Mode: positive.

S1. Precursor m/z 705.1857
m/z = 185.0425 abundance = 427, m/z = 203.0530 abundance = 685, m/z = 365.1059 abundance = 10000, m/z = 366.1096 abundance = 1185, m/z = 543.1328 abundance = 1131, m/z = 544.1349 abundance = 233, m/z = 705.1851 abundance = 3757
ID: Best ion formula, uncertain: C27H38NaO20+. This scan alone may not settle the call. Retention 0.3 min.
Peak formulas, by exact mass: 185.0425 C6H10NaO5+; 203.0530 C6H12NaO6+; 365.1059 C12H22NaO11+; 543.1328 C21H28NaO15+ loss of C6H10O5; 705.1851 C27H38NaO20+ (precursor)

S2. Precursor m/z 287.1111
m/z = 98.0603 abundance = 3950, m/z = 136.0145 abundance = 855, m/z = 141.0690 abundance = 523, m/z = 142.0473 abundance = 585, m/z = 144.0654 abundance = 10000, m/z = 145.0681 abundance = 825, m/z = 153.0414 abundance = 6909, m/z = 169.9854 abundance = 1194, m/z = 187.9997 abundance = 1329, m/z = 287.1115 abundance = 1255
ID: Small ions: 144.0654 C6H10NO3+, 98.0603 C5H8NO+. Formula: undetermined. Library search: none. Retention 0.4 min.

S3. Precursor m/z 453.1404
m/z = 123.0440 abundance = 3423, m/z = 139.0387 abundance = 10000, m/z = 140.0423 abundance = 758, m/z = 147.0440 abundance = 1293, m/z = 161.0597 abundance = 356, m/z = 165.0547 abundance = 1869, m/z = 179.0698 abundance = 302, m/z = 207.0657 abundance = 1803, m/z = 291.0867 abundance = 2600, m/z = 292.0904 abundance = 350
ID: Tentatively Catechin 7-O-glucopyranoside, OCC1OC(Oc2cc(O)c3c(c2)OC(c2ccc(O)c(O)c2)C(O)C3)C(O)C(O)C1O or a related isomer (C21H24O11, [M+H]+). Class: Flavonoids. Retention 0.8 min.
Peak formulas, by exact mass: 123.0440 C7H7O2+; 139.0387 C7H7O3+; 147.0440 C9H7O2+; 165.0547 C9H9O3+; 207.0657 C11H11O4+; 291.0867 C15H15O6+ loss of C6H10O5
Ranked candidates for C21H24O11 [M+H]+: 0.32 Catechin 7-O-glucopyranoside, OCC1OC(Oc2cc(O)c3c(c2)OC(c2ccc(O)c(O)c2)C(O)C3)C(O)C(O)C1O; 0.17 Catechin-5-O-glucoside, OCC1OC(Oc2cc(O)cc3c2CC(O)C(c2ccc(O)c(O)c2)O3)C(O)C(O)C1O; 0.07 Catechin 4'-O-glucopyranoside, OCC1OC(Oc2ccc(C3Oc4cc(O)cc(O)c4CC3O)cc2O)C(O)C(O)C1O; 0.05 Catechin 3'-glucoside, OCC1OC(Oc2cc(C3Oc4cc(O)cc(O)c4CC3O)ccc2O)C(O)C(O)C1O; 0.39 something else

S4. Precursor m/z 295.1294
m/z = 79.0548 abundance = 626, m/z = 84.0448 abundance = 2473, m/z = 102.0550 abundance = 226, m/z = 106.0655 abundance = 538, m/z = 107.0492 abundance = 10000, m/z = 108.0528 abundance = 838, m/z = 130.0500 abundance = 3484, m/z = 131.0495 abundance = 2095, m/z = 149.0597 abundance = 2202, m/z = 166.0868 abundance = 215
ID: [M+H]+ of C14H18N2O5; best candidate, uncertain: NC(CCC(=O)NC(CC(=O)O)c1ccccc1)C(=O)O. Retention 1.3 min.
Peak formulas, by exact mass: 79.0548 C6H7+; 84.0448 C4H6NO+; 106.0655 C7H8N+ loss of C7H11NO5; 107.0492 C7H7O+ loss of C7H12N2O4; 130.0500 C5H8NO3+ loss of C9H11NO2; 131.0495 C9H7O+ loss of C5H12N2O4; 149.0597 C9H9O2+ loss of C5H10N2O3
Ranked candidates for C14H18N2O5 [M+H]+: 0.63 NC(CCC(=O)NC(CC(=O)O)c1ccccc1)C(=O)O; 0.08 Glutamylphenylalanine, NC(CCC(=O)NC(Cc1ccccc1)C(=O)O)C(=O)O; 0.29 something else

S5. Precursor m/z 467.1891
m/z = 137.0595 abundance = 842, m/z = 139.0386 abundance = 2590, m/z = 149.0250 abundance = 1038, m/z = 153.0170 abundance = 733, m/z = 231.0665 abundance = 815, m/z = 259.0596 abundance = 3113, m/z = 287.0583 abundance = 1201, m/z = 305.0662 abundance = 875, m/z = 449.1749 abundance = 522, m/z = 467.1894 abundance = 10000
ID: The ion is C21H32NaO10+. This scan alone may not settle the call. Retention 2.0 min.

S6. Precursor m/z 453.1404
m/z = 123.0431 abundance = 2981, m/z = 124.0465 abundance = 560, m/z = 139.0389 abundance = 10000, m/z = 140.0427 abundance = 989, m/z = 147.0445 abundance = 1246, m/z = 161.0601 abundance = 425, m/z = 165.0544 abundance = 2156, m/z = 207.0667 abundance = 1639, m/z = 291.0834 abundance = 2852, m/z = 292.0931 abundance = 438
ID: Best ion formula, uncertain: C21H25O11+. The call may need more than this one scan. Retention 2.6 min.
Peak formulas, by exact mass: 139.0389 C7H7O3+; 147.0445 C9H7O2+; 161.0601 C10H9O2+; 165.0544 C9H9O3+
Ranked candidates for C21H24O11 [M+H]+: 0.13 Catechin 6-C-glucoside, OCC1OC(c2c(O)cc3c(c2O)CC(O)C(c2ccc(O)c(O)c2)O3)C(O)C(O)C1O; 0.03 epicatechin 8-C-beta-D-glucopyranoside, OCC1OC(c2c(O)cc(O)c3c2OC(c2ccc(O)c(O)c2)C(O)C3)C(O)C(O)C1O; 0.84 something else

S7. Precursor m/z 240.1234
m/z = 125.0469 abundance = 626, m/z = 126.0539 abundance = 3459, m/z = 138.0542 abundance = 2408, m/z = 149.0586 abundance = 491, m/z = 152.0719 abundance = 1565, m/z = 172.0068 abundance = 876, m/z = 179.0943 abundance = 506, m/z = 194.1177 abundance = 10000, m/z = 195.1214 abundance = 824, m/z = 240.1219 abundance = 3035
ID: Ion C12H18NO4+, likely [M+H]+ of C12H17NO4; structure open. This scan alone may not settle the call. Retention 3.1 min.
Peak formulas, by exact mass: 138.0542 C7H8NO2+ loss of C5H10O2; 194.1177 C11H16NO2+ loss of CH2O2; 240.1219 C12H18NO4+ (precursor)
Ranked candidates for C12H17NO4 [M+H]+: 0.14 CC1=C(C(=O)O)C(C(C)C)C(C(=O)O)=C(C)N1; 0.09 CCCC1C(C(=O)O)=C(C)NC(C)=C1C(=O)O; 0.77 something else

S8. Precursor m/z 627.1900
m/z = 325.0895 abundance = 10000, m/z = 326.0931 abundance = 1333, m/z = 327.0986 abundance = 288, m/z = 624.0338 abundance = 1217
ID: Formula candidates: C26H36NaO16+ 0.53. The first would be C26H36O16 as [M+Na]+. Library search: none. Retention 3.2 min.

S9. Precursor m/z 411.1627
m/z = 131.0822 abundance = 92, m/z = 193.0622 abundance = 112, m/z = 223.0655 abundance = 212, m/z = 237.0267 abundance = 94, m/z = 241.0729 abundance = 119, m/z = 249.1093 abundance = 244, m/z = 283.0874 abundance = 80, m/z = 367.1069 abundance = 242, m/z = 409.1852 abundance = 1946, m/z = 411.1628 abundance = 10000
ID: Best ion formula, uncertain: C18H28NaO9+. This scan alone may not settle the call. Retention 3.2 min.

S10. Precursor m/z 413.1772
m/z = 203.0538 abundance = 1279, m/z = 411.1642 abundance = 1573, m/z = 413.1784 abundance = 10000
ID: Best ion formula, uncertain: C18H30NaO9+. This scan alone may not settle the call. Retention 3.4 min.

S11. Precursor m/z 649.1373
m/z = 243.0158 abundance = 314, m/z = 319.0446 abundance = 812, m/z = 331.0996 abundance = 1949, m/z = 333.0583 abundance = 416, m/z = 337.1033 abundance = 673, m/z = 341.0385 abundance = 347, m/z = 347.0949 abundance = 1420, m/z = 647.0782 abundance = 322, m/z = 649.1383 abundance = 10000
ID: Tentatively Quercetin 3-gentiobioside, O=c1c(OC2OC(COC3OC(CO)C(O)C(O)C3O)C(O)C(O)C2O)c(-c2ccc(O)c(O)c2)oc2cc(O)cc(O)c12 or a related isomer (C27H30O17, [M+Na]+). Retention 3.6 min.
Peak formulas, by exact mass: 319.0446 C15H11O8+; 331.0996 C12H20NaO9+; 333.0583 C14H14NaO8+; 347.0949 C12H20NaO10+; 649.1383 C27H30NaO17+ (precursor)

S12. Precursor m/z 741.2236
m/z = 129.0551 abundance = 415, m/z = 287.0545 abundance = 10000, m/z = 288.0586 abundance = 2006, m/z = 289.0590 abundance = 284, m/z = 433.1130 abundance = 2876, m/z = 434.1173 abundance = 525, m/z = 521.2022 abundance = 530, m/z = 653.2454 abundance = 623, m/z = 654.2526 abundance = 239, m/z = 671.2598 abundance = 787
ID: Tentatively CC1OC(Oc2c(-c3ccc(O)cc3)oc3cc(OC4OC(CO)C(O)C(O)C4OC4OC(C)C(O)C(O)C4O)cc(O)c3c2=O)C(O)C(O)C1O or a related isomer (C33H40O19, [M+H]+). Retention 3.7 min.
Peak formulas, by exact mass: 129.0551 C6H9O3+; 287.0545 C15H11O6+; 433.1130 C21H21O10+; 521.2022 C26H33O11+; 653.2454 C31H41O15+ loss of C2O4
Ranked candidates for C33H40O19 [M+H]+: 0.13 CC1OC(Oc2cc(O)c3c(=O)c(OC4OC(C)C(O)C(O)C4OC4OC(CO)C(O)C(O)C4O)c(-c4ccc(O)cc4)oc3c2)C(O)C(O)C1O; 0.13 CC1OC(Oc2cc(O)c3c(=O)c(OC4OC(C)C(OC5OC(CO)C(O)C(O)C5O)C(O)C4O)c(-c4ccc(O)cc4)oc3c2)C(O)C(O)C1O; 0.08 Kaempferol-3-Glucoside-2''-Rhamnoside-7-Rhamnoside, CC1OC(Oc2cc(O)c3c(=O)c(OC4OC(CO)C(O)C(O)C4OC4OC(C)C(O)C(O)C4O)c(-c4ccc(O)cc4)oc3c2)C(O)C(O)C1O; 0.08 CC1OC(Oc2c(-c3ccc(O)cc3)oc3cc(OC4OC(CO)C(O)C(O)C4OC4OC(C)C(O)C(O)C4O)cc(O)c3c2=O)C(O)C(O)C1O; 0.58 something else

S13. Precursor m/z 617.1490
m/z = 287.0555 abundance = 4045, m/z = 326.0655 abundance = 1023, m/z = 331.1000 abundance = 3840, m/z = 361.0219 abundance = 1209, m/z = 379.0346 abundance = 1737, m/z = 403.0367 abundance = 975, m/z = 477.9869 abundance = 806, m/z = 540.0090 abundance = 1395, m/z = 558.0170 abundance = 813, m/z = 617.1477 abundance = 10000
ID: Ion C27H30NaO15+, likely [M+Na]+ of C27H30O15; structure open. Retention 3.9 min.
Peak formulas, by exact mass: 287.0555 C15H11O6+; 331.1000 C12H20NaO9+; 361.0219 C7H14NaO15+; 617.1477 C27H30NaO15+ (precursor)

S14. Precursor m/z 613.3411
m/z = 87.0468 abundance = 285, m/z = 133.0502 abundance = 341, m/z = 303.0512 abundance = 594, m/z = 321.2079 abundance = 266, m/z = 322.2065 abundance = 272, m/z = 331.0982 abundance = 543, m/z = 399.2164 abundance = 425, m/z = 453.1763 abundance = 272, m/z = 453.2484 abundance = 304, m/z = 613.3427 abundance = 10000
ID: The ion is C26H54NaO14+. Another ion of the same compound would help confirm this. Retention 3.9 min.

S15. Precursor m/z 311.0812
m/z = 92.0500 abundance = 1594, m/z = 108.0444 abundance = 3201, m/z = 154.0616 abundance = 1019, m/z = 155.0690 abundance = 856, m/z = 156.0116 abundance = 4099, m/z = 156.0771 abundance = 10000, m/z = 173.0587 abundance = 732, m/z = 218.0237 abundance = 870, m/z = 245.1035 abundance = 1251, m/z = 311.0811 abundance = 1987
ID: Likely Sulfadimethoxine, COc1cc(NS(=O)(=O)c2ccc(N)cc2)nc(OC)n1 (C12H14N4O4S, [M+H]+). Retention 4.4 min.
Peak formulas, by exact mass: 92.0500 C6H6N+ from *c1ccc(N)cc1; 108.0444 C6H6NO+; 154.0616 C6H8N3O2+ from *Nc1cc(OC)nc(OC)n1; 156.0116 C6H6NO2S+ from *S(=O)(=O)c1ccc(N)cc1; 156.0771 C6H10N3O2+ from *Nc1cc(OC)nc(OC)n1; 218.0237 C6H8N3O4S+ from *S(=O)(=O)Nc1cc(OC)nc(OC)n1; 245.1035 C12H13N4O2+ loss of H2O2S; 311.0811 C12H15N4O4S+ (precursor)
Ranked candidates for C12H14N4O4S [M+H]+: 0.79 Sulfadimethoxine, COc1cc(NS(=O)(=O)c2ccc(N)cc2)nc(OC)n1; 0.09 sulphamoprine, COc1cc(OC)nc(NS(=O)(=O)c2ccc(N)cc2)n1; 0.05 Sulfadoxine, COc1ncnc(NS(=O)(=O)c2ccc(N)cc2)c1OC; 0.07 something else

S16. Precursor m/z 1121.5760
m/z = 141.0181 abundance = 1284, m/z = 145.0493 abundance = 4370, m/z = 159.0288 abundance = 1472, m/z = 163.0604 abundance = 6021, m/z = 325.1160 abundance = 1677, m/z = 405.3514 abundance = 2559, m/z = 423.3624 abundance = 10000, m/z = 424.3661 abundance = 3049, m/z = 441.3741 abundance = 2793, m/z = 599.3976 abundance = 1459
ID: Tentatively Camellioside D, CC1(C)CCC2(CO)C(O)CC3(C)C(=CCC4C5(C)CCC(OC6OC(C(=O)O)C(O)C(OC7OC(CO)C(O)C(O)C7OC7OC(CO)C(O)C(O)C7O)C6OC6OC(CO)C(O)C(O)C6O)C(C)(C)C5CCC43C)C2C1 or a related isomer (C54H88O24, [M+H]+). Retention 4.5 min.
Peak formulas, by exact mass: 141.0181 C6H5O4+; 145.0493 C6H9O4+; 159.0288 C6H7O5+; 163.0604 C6H11O5+; 405.3514 C30H45+; 423.3624 C30H47O+; 441.3741 C30H49O2+
Ranked candidates for C54H88O24 [M+H]+: 0.07 Camellioside D, CC1(C)CCC2(CO)C(O)CC3(C)C(=CCC4C5(C)CCC(OC6OC(C(=O)O)C(O)C(OC7OC(CO)C(O)C(O)C7OC7OC(CO)C(O)C(O)C7O)C6OC6OC(CO)C(O)C(O)C6O)C(C)(C)C5CCC43C)C2C1; 0.03 CC1(C)CC(OC2OC(CO)C(O)C(O)C2O)C2(C)CCC3(C)C(=CCC4C5(C)CCC(OC6OC(C(=O)O)C(O)C(O)C6OC6OC(CO)C(O)C(O)C6OC6OC(CO)C(O)C(O)C6O)C(C)(CO)C5CCC43C)C2C1 (in silico); 0.90 something else

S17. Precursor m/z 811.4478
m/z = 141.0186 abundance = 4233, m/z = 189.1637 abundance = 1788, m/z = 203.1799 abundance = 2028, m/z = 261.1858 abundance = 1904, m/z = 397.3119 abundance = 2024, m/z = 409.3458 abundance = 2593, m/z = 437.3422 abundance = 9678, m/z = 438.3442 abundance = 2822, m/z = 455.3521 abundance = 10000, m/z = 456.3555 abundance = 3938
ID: Ion C42H67O15+, likely [M+H]+ of C42H66O15; structure open. Retention 4.7 min.
Peak formulas, by exact mass: 141.0186 C6H5O4+; 189.1637 C14H21+; 203.1799 C15H23+; 261.1858 C17H25O2+; 397.3119 C27H41O2+; 409.3458 C29H45O+; 437.3422 C30H45O2+; 455.3521 C30H47O3+
Ranked candidates for C42H66O15 [M+H]+: 0.07 Azukisaponin III, CC1(C(=O)O)CCC2(C)CCC3(C)C(=CCC4C5(C)CCC(OC6OC(C(=O)O)C(O)C(O)C6OC6OC(CO)C(O)C(O)C6O)C(C)(CO)C5CCC43C)C2C1; 0.05 Spinasaponin B, CC1(C)CCC2(C(=O)O)CCC3(C)C(=CCC4C5(C)CCC(OC6OC(C(=O)O)C(O)C(OC7OC(CO)C(O)C(O)C7O)C6O)C(C)(CO)C5CCC43C)C2C1; 0.88 something else

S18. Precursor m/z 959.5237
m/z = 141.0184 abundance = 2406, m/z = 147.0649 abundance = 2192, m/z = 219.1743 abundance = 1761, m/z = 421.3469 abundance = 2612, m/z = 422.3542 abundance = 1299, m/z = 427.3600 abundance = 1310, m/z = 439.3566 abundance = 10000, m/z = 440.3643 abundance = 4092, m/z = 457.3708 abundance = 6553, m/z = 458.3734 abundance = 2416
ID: Tentatively CC1OC(OC2C(OC3C(OC4CCC5(C)C(CCC6(C)C5CC=C5C7CC(C)(CO)CC(O)C7(C)CCC56C)C4(C)CO)OC(C(=O)O)C(O)C3O)OC(CO)C(O)C2O)C(O)C(O)C1O or a related isomer (C48H78O19, [M+H]+). Retention 5.0 min.
Peak formulas, by exact mass: 141.0184 C6H5O4+; 147.0649 C6H11O4+; 219.1743 C15H23O+; 421.3469 C30H45O+; 422.3542 C30H46O+•; 439.3566 C30H47O2+; 440.3643 C30H48O2+•
Ranked candidates for C48H78O19 [M+H]+: 0.26 CC1OC(OC2C(OC3C(OC4CCC5(C)C(CCC6(C)C5CC=C5C7CC(C)(CO)CC(O)C7(C)CCC56C)C4(C)CO)OC(C(=O)O)C(O)C3O)OC(CO)C(O)C2O)C(O)C(O)C1O; 0.11 soyasaponin A3, CC1OC(OC2C(OC3C(OC4CCC5(C)C(CCC6(C)C5CC=C5C7CC(C)(C)C(O)C(O)C7(C)CCC56C)C4(C)CO)OC(C(=O)O)C(O)C3O)OC(CO)C(O)C2O)C(O)C(O)C1O; 0.05 CC1OC(OC2C(OC3C(OC4CCC5(C)C(CCC6(C)C5CC=C5C7CC(C)(CO)C(C)C(O)C7(C)CCC56C)C4CO)OC(C(=O)O)C(O)C3O)OC(CO)C(O)C2O)C(O)C(O)C1O; 0.58 something else

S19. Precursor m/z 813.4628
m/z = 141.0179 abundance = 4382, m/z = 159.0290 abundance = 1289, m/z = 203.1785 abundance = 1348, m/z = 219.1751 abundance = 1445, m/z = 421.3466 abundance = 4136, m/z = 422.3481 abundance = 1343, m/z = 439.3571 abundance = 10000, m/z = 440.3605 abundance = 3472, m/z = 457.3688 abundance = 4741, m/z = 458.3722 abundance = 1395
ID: Tentatively Kudzusaponin SA1, CC1(C)CC2C3=CCC4C5(C)CCC(OC6OC(C(=O)O)C(O)C(O)C6OC6OC(CO)C(O)C(O)C6O)C(C)(CO)C5CCC4(C)C3(C)CCC2(C)C(O)C1O or a related isomer (C42H68O15, [M+H]+). Retention 5.0 min.
Peak formulas, by exact mass: 141.0179 C6H5O4+; 159.0290 C6H7O5+; 219.1751 C15H23O+; 421.3466 C30H45O+; 439.3571 C30H47O2+; 457.3688 C30H49O3+
Ranked candidates for C42H68O15 [M+H]+: 0.35 Kudzusaponin SA1, CC1(C)CC2C3=CCC4C5(C)CCC(OC6OC(C(=O)O)C(O)C(O)C6OC6OC(CO)C(O)C(O)C6O)C(C)(CO)C5CCC4(C)C3(C)CCC2(C)C(O)C1O; 0.04 CC1(CO)CCC2(CO)C(O)CC3(C)C(=CCC4C5(C)CCC(OC6OC(C(=O)O)C(O)C(OC7OC(CO)C(O)C(O)C7O)C6O)C(C)(C)C5CCC43C)C2C1; 0.04 CC1(CO)CC(O)C2(C)CCC3(C)C(=CCC4C5(C)CCC(OC6OC(C(=O)O)C(O)C(O)C6OC6OC(CO)C(O)C(O)C6O)C(C)(CO)C5CCC43C)C2C1; 0.57 something else

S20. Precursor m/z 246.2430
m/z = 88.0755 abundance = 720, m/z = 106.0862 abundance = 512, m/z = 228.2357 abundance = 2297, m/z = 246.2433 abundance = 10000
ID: The ion is C14H32NO2+. Retention 5.1 min.

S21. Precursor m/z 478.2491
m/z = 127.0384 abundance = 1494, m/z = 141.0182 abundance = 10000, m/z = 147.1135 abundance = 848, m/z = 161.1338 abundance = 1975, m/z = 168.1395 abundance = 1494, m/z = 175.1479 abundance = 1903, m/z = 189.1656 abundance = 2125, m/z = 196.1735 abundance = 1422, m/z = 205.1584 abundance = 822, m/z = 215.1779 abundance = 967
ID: Small ions: 147.1135 C6H15N2O2+. Formula: undetermined. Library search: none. Retention 5.3 min.

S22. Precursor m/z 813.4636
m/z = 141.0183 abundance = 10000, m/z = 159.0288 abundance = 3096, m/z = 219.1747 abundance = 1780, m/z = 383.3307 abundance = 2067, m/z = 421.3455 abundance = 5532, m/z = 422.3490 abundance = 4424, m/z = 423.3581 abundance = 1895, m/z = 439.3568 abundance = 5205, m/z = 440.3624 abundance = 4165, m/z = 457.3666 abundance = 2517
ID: Tentatively Kudzusaponin SA1, CC1(C)CC2C3=CCC4C5(C)CCC(OC6OC(C(=O)O)C(O)C(O)C6OC6OC(CO)C(O)C(O)C6O)C(C)(CO)C5CCC4(C)C3(C)CCC2(C)C(O)C1O or a related isomer (C42H68O15, [M+H]+). Retention 5.6 min.
Peak formulas, by exact mass: 141.0183 C6H5O4+; 159.0288 C6H7O5+; 219.1747 C15H23O+; 383.3307 C27H43O+; 421.3455 C30H45O+; 439.3568 C30H47O2+; 457.3666 C30H49O3+
Ranked candidates for C42H68O15 [M+H]+: 0.35 Kudzusaponin SA1, CC1(C)CC2C3=CCC4C5(C)CCC(OC6OC(C(=O)O)C(O)C(O)C6OC6OC(CO)C(O)C(O)C6O)C(C)(CO)C5CCC4(C)C3(C)CCC2(C)C(O)C1O; 0.04 CC1(CO)CCC2(CO)C(O)CC3(C)C(=CCC4C5(C)CCC(OC6OC(C(=O)O)C(O)C(OC7OC(CO)C(O)C(O)C7O)C6O)C(C)(C)C5CCC43C)C2C1; 0.04 CC1(CO)CC(O)C2(C)CCC3(C)C(=CCC4C5(C)CCC(OC6OC(C(=O)O)C(O)C(O)C6OC6OC(CO)C(O)C(O)C6O)C(C)(CO)C5CCC43C)C2C1; 0.57 something else

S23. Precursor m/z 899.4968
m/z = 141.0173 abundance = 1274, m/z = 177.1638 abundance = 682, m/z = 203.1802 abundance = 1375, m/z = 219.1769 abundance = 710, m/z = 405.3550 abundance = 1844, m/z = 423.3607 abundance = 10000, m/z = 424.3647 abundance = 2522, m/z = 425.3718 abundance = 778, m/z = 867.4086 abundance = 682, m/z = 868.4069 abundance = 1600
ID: Formula: undetermined. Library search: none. Retention 5.9 min.

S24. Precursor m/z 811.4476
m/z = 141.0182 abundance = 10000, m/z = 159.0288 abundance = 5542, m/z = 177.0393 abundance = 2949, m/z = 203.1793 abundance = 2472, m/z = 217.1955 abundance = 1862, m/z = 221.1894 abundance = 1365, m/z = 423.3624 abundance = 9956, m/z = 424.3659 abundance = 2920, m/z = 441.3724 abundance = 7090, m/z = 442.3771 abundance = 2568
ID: [M+H]+ of C42H66O15; probably CC1(C)CC(O)C2(C)CCC3(C)C(=CCC4C5(C)CCC(OC6OC(C(=O)O)C(O)C(O)C6OC6OC(C(=O)O)C(O)C(O)C6O)C(C)(CO)C5CCC43C)C2C1 or a near isomer. Retention 5.9 min.
Peak formulas, by exact mass: 141.0182 C6H5O4+; 159.0288 C6H7O5+; 177.0393 C6H9O6+; 203.1793 C15H23+; 217.1955 C16H25+; 221.1894 C15H25O+; 423.3624 C30H47O+; 441.3724 C30H49O2+

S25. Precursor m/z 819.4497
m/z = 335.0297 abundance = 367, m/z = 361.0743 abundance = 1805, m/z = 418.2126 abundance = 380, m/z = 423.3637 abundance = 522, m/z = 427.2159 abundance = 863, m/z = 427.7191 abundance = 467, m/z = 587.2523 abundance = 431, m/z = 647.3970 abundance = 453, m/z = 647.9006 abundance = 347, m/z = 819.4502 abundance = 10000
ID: Tentatively Soyasaponin III, CC1(C)CC(O)C2(C)CCC3(C)C(=CCC4C5(C)CCC(OC6OC(C(=O)O)C(O)C(O)C6OC6OC(CO)C(O)C(O)C6O)C(C)(CO)C5CCC43C)C2C1 or a related isomer (C42H68O14, [M+Na]+). Retention 5.9 min.

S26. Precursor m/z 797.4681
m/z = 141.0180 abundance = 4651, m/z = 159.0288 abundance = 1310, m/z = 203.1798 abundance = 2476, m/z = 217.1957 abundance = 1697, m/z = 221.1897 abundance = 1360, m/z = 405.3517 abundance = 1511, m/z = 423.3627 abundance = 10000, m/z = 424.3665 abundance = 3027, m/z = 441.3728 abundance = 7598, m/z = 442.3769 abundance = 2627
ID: Tentatively Soyasaponin III, CC1(C)CC(O)C2(C)CCC3(C)C(=CCC4C5(C)CCC(OC6OC(C(=O)O)C(O)C(O)C6OC6OC(CO)C(O)C(O)C6O)C(C)(CO)C5CCC43C)C2C1 or a related isomer (C42H68O14, [M+H]+). Retention 5.9 min.
Peak formulas, by exact mass: 141.0180 C6H5O4+; 159.0288 C6H7O5+; 203.1798 C15H23+; 217.1957 C16H25+; 221.1897 C15H25O+; 405.3517 C30H45+; 423.3627 C30H47O+; 441.3728 C30H49O2+
Ranked candidates for C42H68O14 [M+H]+: 0.69 Soyasaponin III, CC1(C)CC(O)C2(C)CCC3(C)C(=CCC4C5(C)CCC(OC6OC(C(=O)O)C(O)C(O)C6OC6OC(CO)C(O)C(O)C6O)C(C)(CO)C5CCC43C)C2C1; 0.07 CC1(C)CC2C3=CCC4C5(C)CCC(OC6OC(C(=O)O)C(O)C(O)C6OC6OC(CO)C(O)C(O)C6O)C(C)(CO)C5CCC4(C)C3(C)CCC2(C)CC1O; 0.24 something else

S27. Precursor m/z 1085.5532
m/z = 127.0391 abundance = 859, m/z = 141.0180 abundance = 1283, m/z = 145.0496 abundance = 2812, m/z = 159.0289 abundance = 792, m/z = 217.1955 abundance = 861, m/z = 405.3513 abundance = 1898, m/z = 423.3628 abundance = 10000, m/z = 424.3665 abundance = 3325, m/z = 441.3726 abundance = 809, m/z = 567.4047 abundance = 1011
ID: Tentatively CC1=C(O)C(=O)CC(OC2CC(C)(C)CC3C4=CCC5C6(C)CCC(OC7OC(C(=O)O)C(O)C(O)C7OC7OC(CO)C(O)C(O)C7OC7OC(CO)C(O)C(O)C7O)C(C)(CO)C6CCC5(C)C4(C)CCC23C)O1 or a related isomer (C54H84O22, [M+H]+). Retention 6.1 min.
Peak formulas, by exact mass: 127.0391 C6H7O3+; 141.0180 C6H5O4+; 145.0496 C6H9O4+; 159.0289 C6H7O5+; 217.1955 C16H25+; 405.3513 C30H45+; 423.3628 C30H47O+; 441.3726 C30H49O2+
Ranked candidates for C54H84O22 [M+H]+: 0.70 CC1=C(O)C(=O)CC(OC2CC(C)(C)CC3C4=CCC5C6(C)CCC(OC7OC(C(=O)O)C(O)C(O)C7OC7OC(CO)C(O)C(O)C7OC7OC(CO)C(O)C(O)C7O)C(C)(CO)C6CCC5(C)C4(C)CCC23C)O1; 0.07 CC1=C(O)C(=O)CC(OC23CCC(C)(C)CC2C2=CCC4C5(C)CCC(OC6OC(C(=O)O)C(O)C(O)C6OC6OC(CO)C(O)C(O)C6OC6OC(CO)C(O)C(O)C6O)C(C)(CO)C5CCC4(C)C2(C)CC3C)O1; 0.23 something else

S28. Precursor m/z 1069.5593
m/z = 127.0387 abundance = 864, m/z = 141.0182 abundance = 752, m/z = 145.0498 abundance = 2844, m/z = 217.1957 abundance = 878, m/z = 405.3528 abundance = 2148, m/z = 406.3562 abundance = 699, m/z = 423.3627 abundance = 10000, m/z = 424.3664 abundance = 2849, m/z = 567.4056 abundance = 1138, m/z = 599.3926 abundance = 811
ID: [M+H]+ of C54H84O21; probably Soyasaponin bg, CC1=C(O)C(=O)CC(OC2CC(C)(C)CC3C4=CCC5C6(C)CCC(OC7OC(C(=O)O)C(O)C(O)C7OC7OC(CO)C(O)C(O)C7OC7OC(C)C(O)C(O)C7O)C(C)(CO)C6CCC5(C)C4(C)CCC23C)O1 or a near isomer. Retention 6.1 min.
Peak formulas, by exact mass: 127.0387 C6H7O3+; 141.0182 C6H5O4+; 145.0498 C6H9O4+; 217.1957 C16H25+; 405.3528 C30H45+; 423.3627 C30H47O+; 599.3926 C36H55O7+
Ranked candidates for C54H84O21 [M+H]+: 0.72 Soyasaponin bg, CC1=C(O)C(=O)CC(OC2CC(C)(C)CC3C4=CCC5C6(C)CCC(OC7OC(C(=O)O)C(O)C(O)C7OC7OC(CO)C(O)C(O)C7OC7OC(C)C(O)C(O)C7O)C(C)(CO)C6CCC5(C)C4(C)CCC23C)O1; 0.28 something else

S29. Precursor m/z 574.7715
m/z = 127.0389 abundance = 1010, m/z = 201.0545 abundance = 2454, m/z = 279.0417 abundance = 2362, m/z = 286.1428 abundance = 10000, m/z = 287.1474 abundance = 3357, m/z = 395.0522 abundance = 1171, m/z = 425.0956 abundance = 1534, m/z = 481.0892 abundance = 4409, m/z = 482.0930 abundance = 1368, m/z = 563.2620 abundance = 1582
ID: Small ions: 127.0389 C6H7O3+. Formula: undetermined. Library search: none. Retention 6.1 min.

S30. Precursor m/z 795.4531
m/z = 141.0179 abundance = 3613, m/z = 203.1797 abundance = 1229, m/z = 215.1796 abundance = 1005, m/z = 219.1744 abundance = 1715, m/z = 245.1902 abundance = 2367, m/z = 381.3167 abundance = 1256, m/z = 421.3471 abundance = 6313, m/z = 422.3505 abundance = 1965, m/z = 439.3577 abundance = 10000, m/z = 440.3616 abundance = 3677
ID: [M+H]+ of C42H66O14; probably CC1(C)CC(=O)C2(C)CCC3(C)C(=CCC4C5(C)CCC(OC6OC(C(=O)O)C(O)C(O)C6OC6OC(CO)C(O)C(O)C6O)C(C)(CO)C5CCC43C)C2C1 or a near isomer. Retention 6.1 min.
Peak formulas, by exact mass: 141.0179 C6H5O4+; 203.1797 C15H23+; 215.1796 C16H23+; 219.1744 C15H23O+; 245.1902 C17H25O+; 381.3167 C27H41O+; 421.3471 C30H45O+; 439.3577 C30H47O2+

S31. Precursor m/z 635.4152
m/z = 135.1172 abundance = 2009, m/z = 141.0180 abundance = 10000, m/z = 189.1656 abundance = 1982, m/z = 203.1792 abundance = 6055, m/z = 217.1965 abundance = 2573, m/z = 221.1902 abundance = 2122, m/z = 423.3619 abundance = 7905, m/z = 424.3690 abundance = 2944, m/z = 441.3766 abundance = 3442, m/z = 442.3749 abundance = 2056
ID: Ion C36H59O9+, likely [M+H]+ of C36H58O9; structure open. Retention 6.3 min.
Peak formulas, by exact mass: 135.1172 C10H15+; 141.0180 C6H5O4+; 203.1792 C15H23+; 221.1902 C15H25O+; 423.3619 C30H47O+; 424.3690 C30H48O+•
Ranked candidates for C36H58O9 [M+H]+: 0.17 soyasapogenol B 3-O-beta-glucuronide, CC1(C)CC(O)C2(C)CCC3(C)C(=CCC4C5(C)CCC(OC6OC(C(=O)O)C(O)C(O)C6O)C(C)(CO)C5CCC43C)C2C1; 0.83 something else

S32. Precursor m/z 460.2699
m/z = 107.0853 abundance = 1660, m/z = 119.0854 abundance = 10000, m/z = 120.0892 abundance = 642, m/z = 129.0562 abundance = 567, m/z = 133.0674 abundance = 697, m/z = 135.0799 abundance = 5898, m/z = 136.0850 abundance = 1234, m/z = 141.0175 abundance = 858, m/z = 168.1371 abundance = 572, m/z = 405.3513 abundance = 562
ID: Small ions: 119.0854 C9H11+, 107.0853 C8H11+. Formula: undetermined. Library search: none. Retention 6.3 min.

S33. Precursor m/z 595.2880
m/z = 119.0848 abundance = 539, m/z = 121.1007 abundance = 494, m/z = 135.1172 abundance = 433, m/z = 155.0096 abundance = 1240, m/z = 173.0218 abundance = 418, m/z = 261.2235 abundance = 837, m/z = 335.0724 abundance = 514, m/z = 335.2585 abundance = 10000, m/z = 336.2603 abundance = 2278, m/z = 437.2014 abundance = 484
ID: Probably LPI 18:3, C27H47O12P, as [M+H]+. Retention 6.4 min.
Peak formulas, by exact mass: 119.0848 C9H11+; 121.1007 C9H13+; 135.1172 C10H15+; 155.0096 C3H8O5P+; 173.0218 C3H10O6P+; 335.2585 C21H35O3+

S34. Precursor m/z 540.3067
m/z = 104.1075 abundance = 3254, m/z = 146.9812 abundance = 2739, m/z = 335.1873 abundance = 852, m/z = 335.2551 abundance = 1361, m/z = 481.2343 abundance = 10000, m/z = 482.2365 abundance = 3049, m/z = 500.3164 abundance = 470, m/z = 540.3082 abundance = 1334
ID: Ion C26H48NNaO7P+, likely [M+Na]+ of C26H48NO7P; structure open. Retention 6.5 min.
Peak formulas, by exact mass: 104.1075 C5H14NO+; 146.9812 C2H5NaO4P+; 335.2551 C19H36NaO3+; 481.2343 C23H39NaO7P+ loss of C3H9N; 540.3082 C26H48NNaO7P+ (precursor)

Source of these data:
Source given for the study: food metagenome
MS platform: maXis
Study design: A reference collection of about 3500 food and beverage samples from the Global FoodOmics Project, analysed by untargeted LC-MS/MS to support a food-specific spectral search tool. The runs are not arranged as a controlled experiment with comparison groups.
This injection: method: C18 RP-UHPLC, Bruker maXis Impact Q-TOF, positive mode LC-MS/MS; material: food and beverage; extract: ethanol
Project: Global Foodomics dataset 3500
Accession: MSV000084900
